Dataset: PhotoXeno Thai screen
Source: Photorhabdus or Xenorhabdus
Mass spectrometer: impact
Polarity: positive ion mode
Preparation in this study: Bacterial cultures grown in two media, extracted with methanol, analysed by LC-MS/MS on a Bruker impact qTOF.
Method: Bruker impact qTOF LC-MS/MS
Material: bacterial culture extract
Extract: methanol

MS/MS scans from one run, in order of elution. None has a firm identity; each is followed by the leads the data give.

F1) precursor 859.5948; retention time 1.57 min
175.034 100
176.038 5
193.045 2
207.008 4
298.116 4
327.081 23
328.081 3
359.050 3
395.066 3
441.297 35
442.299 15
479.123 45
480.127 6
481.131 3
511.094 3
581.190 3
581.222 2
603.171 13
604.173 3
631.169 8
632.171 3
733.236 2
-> Ion formula probably C52H84NaO8+. This scan alone may not settle the call.
Assigned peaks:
- m/z 175.034 C8H8NaO3+
Ranked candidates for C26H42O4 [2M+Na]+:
- Diisononyl phthalate, CC(C)CCCCCCOC(=O)c1ccccc1C(=O)OCCCCCCC(C)C (0.21)
- bis(2,4-dimethylheptyl) benzene-1,2-dicarboxylate, CCCC(C)CC(C)COC(=O)c1ccccc1C(=O)OCC(C)CC(C)CCC (0.08)
- Bis(3,5,5-trimethylhexyl) phthalate, CC(CCOC(=O)c1ccccc1C(=O)OCCC(C)CC(C)(C)C)CC(C)(C)C (0.07)
- Dinonyl phthalate, CCCCCCCCCOC(=O)c1ccccc1C(=O)OCCCCCCCCC (0.04)
- bis(2,6-dimethylheptyl) benzene-1,2-dicarboxylate, CC(C)CCCC(C)COC(=O)c1ccccc1C(=O)OCC(C)CCCC(C)C (0.03)
- other (0.57)

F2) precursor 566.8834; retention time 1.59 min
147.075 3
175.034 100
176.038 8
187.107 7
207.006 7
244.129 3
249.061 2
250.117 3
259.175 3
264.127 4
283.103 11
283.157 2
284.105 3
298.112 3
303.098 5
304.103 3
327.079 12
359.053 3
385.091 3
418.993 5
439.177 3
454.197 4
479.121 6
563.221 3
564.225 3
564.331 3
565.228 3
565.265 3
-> Likely salt cluster ion: C8O8F12Na5+. This scan alone may not settle the call.

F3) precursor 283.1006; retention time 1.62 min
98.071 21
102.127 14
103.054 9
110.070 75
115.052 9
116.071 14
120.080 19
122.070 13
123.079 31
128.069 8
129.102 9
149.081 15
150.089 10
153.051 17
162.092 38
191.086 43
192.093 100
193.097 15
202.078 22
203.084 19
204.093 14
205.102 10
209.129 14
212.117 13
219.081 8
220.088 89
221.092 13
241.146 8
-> Ion formula probably C14H16N2NaO3+. Another ion of the same compound would help confirm this.

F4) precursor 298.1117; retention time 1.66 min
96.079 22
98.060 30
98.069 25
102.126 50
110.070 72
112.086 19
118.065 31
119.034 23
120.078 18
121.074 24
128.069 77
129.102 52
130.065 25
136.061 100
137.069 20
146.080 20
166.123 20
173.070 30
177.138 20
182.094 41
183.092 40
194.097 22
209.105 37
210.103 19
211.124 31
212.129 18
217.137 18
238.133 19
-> Neutral losses: C6H10O5 to 136.061. Small ions: 166.123 C10H16NO+, 146.080 C6H12NO3+, 102.126 C6H16N+.

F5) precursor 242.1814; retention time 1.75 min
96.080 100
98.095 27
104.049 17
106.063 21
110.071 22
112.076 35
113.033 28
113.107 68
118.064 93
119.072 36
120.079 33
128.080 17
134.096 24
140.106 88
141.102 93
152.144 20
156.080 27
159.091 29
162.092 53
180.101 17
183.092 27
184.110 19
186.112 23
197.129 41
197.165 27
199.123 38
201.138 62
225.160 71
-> Not annotated.

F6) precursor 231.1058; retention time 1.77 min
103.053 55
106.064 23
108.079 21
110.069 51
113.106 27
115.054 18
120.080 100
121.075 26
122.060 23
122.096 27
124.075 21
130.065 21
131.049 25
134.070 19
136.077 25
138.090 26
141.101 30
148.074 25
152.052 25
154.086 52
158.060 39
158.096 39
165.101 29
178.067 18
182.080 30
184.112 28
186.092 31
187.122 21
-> Not annotated.

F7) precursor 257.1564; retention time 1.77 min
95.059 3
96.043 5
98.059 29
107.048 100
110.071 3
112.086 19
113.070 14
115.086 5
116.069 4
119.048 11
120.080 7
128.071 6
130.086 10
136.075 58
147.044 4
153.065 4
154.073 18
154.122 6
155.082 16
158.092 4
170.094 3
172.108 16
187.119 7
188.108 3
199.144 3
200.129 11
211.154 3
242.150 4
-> Formula candidates: C11H21N4O3+ (97% of fragment height).

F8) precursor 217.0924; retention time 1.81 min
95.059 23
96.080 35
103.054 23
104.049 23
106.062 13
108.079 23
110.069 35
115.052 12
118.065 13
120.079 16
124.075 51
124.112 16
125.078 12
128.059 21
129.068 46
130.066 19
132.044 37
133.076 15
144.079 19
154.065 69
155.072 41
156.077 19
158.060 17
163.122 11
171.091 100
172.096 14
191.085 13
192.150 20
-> Small ions: 124.112 C8H14N+.

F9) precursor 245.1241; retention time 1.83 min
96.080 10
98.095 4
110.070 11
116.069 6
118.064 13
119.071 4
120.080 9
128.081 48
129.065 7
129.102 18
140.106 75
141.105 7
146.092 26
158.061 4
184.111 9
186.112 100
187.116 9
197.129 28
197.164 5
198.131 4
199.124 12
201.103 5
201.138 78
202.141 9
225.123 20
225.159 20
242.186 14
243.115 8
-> Formula candidates: C14H17N2O2+ (68% of fragment height). Small ions: 116.069 C5H10NO2+.

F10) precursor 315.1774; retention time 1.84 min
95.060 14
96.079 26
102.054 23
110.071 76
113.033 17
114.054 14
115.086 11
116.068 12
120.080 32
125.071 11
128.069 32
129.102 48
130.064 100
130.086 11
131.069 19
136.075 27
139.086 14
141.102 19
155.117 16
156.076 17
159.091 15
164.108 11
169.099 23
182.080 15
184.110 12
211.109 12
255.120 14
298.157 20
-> Small ions: 116.068 C5H10NO2+, 115.086 C5H11N2O+, 102.054 C4H8NO2+.

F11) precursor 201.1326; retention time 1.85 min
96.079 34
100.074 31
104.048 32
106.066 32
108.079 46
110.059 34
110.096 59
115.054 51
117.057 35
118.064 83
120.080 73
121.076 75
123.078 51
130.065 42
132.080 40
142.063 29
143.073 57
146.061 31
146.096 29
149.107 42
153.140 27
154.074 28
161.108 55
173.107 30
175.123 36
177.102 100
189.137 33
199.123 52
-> Small ions: 153.140 C9H17N2+.

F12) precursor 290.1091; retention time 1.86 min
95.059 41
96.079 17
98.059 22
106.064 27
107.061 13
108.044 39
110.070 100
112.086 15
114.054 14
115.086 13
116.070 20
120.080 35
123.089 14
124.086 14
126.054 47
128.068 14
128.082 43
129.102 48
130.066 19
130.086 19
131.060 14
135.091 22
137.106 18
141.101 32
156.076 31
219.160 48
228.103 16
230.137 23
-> Small ions: 116.070 C5H10NO2+, 115.086 C5H11N2O+.

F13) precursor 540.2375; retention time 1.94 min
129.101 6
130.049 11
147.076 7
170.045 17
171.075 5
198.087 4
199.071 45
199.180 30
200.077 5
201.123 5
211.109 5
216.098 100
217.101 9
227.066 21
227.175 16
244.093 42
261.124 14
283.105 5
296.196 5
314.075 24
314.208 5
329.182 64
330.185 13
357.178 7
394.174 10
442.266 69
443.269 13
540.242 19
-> C20H39N5O10P+; most likely C20H38N5O10P as [M+H]+. No structure assigned.
Assigned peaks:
- m/z 540.242 precursor
- m/z 442.266 C20H36N5O6+ (loss of H3PO4)
- m/z 314.075 C8H17N3O8P+
- m/z 227.175 C12H23N2O2+
- m/z 199.180 C11H23N2O+
- m/z 147.076 C5H11N2O3+
- m/z 130.049 C5H8NO3+
- m/z 129.101 C6H13N2O+

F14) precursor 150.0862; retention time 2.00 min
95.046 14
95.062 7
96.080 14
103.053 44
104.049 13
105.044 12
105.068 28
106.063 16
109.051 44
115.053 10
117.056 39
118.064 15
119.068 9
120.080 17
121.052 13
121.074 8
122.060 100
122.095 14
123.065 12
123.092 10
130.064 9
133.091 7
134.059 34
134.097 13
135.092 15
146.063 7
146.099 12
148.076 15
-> Small ions: 119.068 C5H11O3+.

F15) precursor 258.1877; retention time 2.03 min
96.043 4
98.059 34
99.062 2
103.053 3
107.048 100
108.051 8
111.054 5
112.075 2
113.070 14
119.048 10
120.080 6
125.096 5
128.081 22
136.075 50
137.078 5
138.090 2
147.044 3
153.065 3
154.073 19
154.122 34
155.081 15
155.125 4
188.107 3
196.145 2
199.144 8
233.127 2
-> Formula candidates: C14H28NOS+ (56% of fragment height).

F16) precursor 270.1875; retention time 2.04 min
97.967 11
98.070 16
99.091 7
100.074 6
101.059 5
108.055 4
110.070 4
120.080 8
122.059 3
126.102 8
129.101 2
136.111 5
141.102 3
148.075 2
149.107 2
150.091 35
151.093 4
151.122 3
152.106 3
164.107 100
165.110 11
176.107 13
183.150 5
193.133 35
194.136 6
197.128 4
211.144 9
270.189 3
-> C12H24N5O2+; most likely C12H23N5O2 as [M+H]+. No structure assigned. This scan alone may not settle the call.
Assigned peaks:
- m/z 270.189 precursor
- m/z 211.144 C11H19N2O2+ (loss of CH5N3)
- m/z 197.128 C10H17N2O2+ (loss of C2H7N3)
- m/z 193.133 C11H17N2O+ (loss of CH7N3O)
- m/z 183.150 C10H19N2O+ (loss of C2H5N3O)
- m/z 164.107 C10H14NO+ (loss of C2H10N4O)
- m/z 150.091 C9H12NO+ (loss of C3H12N4O)
- m/z 136.111 C9H14N+ (loss of C3H10N4O2)
- m/z 126.102 C6H12N3+ (loss of C6H12N2O2)
- m/z 101.059 C5H9O2+ (loss of C7H15N5)
- m/z 100.074 C5H10NO+ (loss of C7H14N4O)
- m/z 99.091 C5H11N2+ (loss of C7H13N3O2)
- m/z 98.070 C4H8N3+ (loss of C8H16N2O2)
Ranked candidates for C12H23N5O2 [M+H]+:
- cyclo(L-Leu-Arg), CC(C)CC1NC(=O)C(CCCNC(=N)N)NC1=O (0.44)
- CCC(C)C1NC(=O)C(CCCNC(=N)N)NC1=O (in silico) (0.04)
- other (0.52)

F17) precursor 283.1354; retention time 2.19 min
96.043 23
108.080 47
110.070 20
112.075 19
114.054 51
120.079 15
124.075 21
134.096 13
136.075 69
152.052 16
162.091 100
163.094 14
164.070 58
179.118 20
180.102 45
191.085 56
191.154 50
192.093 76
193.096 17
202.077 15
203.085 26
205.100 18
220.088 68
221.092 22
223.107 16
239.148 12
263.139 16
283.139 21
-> Neutral losses: CO2 to 239.148.

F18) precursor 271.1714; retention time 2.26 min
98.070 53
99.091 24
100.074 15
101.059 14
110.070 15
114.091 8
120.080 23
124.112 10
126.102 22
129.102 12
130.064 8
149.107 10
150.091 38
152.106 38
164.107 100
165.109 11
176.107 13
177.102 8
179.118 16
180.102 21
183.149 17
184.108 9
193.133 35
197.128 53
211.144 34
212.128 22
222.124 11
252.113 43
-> Small ions: 124.112 C8H14N+, 99.091 C5H11N2+.

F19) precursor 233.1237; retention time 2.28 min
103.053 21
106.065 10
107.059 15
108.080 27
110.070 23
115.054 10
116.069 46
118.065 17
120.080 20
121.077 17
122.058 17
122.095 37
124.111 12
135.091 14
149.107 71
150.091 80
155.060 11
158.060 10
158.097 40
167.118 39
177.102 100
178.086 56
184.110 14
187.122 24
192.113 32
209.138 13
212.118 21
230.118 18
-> Small ions: 116.069 C5H10NO2+.
